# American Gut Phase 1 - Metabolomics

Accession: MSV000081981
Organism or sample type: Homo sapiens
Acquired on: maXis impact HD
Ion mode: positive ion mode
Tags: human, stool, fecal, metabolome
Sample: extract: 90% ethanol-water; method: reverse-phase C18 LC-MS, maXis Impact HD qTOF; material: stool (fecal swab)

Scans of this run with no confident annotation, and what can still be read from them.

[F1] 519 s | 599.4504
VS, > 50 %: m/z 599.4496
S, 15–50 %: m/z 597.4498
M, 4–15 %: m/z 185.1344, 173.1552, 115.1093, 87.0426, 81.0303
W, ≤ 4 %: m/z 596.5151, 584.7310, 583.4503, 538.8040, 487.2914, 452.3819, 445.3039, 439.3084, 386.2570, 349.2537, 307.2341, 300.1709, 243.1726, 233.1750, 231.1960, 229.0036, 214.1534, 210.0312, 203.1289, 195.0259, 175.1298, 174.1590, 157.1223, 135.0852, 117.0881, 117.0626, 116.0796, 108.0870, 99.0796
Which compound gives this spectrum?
Best ion formula, uncertain: C32H64NaO8+. This ion alone may not settle the call.

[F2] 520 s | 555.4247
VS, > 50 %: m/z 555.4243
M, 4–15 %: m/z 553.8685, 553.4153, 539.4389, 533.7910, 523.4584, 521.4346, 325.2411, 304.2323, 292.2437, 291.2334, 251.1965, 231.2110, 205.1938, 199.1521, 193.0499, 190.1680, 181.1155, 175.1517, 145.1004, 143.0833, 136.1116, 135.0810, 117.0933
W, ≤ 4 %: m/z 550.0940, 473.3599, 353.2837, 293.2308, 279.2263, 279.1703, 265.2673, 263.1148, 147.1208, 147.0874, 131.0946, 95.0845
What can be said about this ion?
Composition C30H60NaO7+; not identified further. A better scan would help confirm this.

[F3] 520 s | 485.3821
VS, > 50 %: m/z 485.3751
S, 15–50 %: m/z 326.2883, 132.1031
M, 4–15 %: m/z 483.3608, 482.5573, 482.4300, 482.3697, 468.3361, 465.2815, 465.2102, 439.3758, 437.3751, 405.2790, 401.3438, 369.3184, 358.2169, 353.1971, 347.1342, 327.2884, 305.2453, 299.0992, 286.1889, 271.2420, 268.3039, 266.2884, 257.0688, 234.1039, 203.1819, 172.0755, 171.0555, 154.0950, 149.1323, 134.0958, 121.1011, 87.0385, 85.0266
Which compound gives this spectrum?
Neutral losses: CH2O2 to 439.3758. Small ions: 149.1323 C11H17+, 134.0958 C9H12N+, 121.1011 C9H13+.

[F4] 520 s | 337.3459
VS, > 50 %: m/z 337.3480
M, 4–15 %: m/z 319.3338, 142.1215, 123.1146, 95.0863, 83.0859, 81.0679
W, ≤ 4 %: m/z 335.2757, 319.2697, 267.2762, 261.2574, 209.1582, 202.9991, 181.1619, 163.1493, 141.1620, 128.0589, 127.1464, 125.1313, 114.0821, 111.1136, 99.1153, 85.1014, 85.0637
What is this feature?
Neutral losses: H2O to 319.3338. Small ions: 125.1313 C9H17+, 85.1014 C6H13+, 83.0859 C6H11+.

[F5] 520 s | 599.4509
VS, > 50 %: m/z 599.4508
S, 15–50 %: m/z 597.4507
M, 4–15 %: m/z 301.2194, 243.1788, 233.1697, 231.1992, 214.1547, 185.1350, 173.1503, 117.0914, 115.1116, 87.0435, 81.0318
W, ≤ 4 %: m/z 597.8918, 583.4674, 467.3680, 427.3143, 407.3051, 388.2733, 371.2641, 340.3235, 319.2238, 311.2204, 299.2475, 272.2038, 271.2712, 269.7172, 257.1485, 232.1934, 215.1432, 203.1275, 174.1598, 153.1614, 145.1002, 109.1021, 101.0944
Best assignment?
Best ion formula, uncertain: C32H64NaO8+. This ion alone may not settle the call.

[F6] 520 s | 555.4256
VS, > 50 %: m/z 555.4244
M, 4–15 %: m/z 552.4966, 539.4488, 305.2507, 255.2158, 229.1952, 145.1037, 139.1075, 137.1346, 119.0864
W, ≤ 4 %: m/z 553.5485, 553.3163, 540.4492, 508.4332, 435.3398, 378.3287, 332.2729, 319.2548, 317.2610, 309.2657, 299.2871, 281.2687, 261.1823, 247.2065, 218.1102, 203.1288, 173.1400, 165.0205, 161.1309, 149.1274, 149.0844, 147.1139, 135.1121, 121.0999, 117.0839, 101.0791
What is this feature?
Best ion formula, uncertain: C30H60NaO7+. A better scan would help confirm this.

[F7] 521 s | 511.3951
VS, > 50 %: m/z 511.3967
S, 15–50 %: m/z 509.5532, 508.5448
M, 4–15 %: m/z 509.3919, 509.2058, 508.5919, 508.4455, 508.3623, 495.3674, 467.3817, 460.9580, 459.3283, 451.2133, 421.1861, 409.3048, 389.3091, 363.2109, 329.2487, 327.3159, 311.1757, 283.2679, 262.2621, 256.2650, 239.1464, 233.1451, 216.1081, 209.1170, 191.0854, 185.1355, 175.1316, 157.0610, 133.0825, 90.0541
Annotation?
Best ion formula, uncertain: C28H56NaO6+. A better scan would help confirm this.

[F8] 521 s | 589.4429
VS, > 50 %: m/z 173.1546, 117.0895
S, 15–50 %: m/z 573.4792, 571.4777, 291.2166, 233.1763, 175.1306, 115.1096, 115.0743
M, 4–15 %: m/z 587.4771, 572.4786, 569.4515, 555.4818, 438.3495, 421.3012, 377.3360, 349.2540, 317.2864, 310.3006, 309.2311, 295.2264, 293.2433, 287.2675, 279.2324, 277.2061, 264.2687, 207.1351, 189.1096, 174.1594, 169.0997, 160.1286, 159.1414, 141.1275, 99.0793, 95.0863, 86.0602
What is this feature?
Best ion formula, uncertain: C36H61O6+. A better scan would help confirm this. Some main peaks are unassigned, so the spectrum may be mixed.

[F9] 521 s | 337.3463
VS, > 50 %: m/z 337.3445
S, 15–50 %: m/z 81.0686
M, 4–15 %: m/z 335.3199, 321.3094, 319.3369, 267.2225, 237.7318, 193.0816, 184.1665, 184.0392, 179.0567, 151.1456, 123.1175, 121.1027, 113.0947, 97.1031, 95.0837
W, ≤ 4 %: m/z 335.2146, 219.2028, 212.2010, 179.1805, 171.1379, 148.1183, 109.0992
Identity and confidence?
Best ion formula, uncertain: C23H45O+. A better scan would help confirm this.

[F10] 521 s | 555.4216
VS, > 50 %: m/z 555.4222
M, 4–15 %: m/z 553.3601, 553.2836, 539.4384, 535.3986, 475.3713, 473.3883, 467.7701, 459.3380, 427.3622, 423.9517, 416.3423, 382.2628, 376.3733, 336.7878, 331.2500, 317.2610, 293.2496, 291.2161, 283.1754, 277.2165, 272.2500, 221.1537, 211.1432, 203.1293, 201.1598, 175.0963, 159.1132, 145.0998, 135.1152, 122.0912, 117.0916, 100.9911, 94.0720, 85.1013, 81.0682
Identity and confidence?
Composition C30H60NaO7+; not identified further. A better scan would help confirm this.

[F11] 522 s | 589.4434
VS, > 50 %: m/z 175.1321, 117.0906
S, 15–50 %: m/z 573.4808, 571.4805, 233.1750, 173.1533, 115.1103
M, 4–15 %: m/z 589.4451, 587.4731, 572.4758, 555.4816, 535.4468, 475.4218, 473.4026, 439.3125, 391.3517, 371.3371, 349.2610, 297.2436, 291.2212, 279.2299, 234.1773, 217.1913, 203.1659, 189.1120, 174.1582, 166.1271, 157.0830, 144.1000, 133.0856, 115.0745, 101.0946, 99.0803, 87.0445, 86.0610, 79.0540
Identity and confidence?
Best ion formula, uncertain: C36H61O6+. A better scan would help confirm this. Estimated probability 0.78.
Peaks: 589.4451 C36H61O6+ precursor; 279.2299 C18H31O2+; 233.1750 C12H25O4+; 189.1120 C9H17O4+; 175.1321 C9H19O3+; 173.1533 C10H21O2+; 117.0906 C6H13O2+; 115.1103 C7H15O+; 115.0745 C6H11O2+; 99.0803 C6H11O+; 87.0445 C4H7O2+; 79.0540 C6H7+

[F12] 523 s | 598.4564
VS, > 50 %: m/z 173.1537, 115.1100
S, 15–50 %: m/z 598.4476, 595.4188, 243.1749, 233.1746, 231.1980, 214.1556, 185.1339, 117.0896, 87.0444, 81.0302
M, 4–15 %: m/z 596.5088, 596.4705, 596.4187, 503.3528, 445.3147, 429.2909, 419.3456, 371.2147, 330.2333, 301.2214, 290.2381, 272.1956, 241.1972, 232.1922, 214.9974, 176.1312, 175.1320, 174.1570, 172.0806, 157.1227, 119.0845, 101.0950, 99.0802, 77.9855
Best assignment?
Small ions: 173.1537 C10H21O2+, 119.0845 C9H11+, 99.0802 C6H11O+, 87.0444 C4H7O2+.

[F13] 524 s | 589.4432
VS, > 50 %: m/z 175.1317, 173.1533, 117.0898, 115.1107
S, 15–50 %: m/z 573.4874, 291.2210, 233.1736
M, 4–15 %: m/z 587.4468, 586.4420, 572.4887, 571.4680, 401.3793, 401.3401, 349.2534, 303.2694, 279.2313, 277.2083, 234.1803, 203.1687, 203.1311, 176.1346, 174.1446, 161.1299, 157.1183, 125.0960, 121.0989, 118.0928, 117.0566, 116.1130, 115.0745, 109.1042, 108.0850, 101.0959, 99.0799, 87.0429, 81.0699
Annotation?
Best ion formula, uncertain: C36H61O6+. A better scan would help confirm this. Estimated probability 0.72.
Peaks: 401.3401 C27H45O2+; 279.2313 C18H31O2+; 233.1736 C12H25O4+; 175.1317 C9H19O3+; 173.1533 C10H21O2+; 125.0960 C8H13O+; 117.0898 C6H13O2+; 115.1107 C7H15O+; 115.0745 C6H11O2+; 101.0959 C6H13O+; 99.0799 C6H11O+; 87.0429 C4H7O2+; 81.0699 C6H9+

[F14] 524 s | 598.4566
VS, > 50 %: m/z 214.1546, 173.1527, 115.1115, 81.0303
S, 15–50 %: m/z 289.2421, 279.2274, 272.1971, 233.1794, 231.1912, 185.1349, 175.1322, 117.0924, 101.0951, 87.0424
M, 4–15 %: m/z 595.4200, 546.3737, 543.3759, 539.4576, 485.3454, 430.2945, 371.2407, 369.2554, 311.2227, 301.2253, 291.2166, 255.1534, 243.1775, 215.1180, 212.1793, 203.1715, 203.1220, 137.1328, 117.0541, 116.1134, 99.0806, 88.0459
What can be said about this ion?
Small ions: 137.1328 C10H17+, 117.0541 C5H9O3+, 115.1115 C7H15O+, 99.0806 C6H11O+.

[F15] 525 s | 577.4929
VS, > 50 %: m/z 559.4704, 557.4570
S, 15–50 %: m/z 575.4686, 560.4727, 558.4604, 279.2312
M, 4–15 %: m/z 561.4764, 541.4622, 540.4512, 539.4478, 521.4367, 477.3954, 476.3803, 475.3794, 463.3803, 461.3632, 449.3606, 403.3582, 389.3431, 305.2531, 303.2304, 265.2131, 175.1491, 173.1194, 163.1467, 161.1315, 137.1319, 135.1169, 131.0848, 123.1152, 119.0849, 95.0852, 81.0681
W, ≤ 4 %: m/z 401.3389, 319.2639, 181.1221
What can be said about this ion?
Small ions: 135.1169 C10H15+, 119.0849 C9H11+, 95.0852 C7H11+.

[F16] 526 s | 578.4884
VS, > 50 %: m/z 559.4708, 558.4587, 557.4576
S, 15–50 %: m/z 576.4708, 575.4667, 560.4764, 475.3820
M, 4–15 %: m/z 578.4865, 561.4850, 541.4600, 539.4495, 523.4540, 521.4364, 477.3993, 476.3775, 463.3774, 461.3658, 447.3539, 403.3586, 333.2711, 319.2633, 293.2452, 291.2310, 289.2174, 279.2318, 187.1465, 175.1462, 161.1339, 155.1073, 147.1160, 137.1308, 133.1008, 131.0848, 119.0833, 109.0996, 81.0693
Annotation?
Small ions: 147.1160 C11H15+, 133.1008 C10H13+, 131.0848 C10H11+, 81.0693 C6H9+.
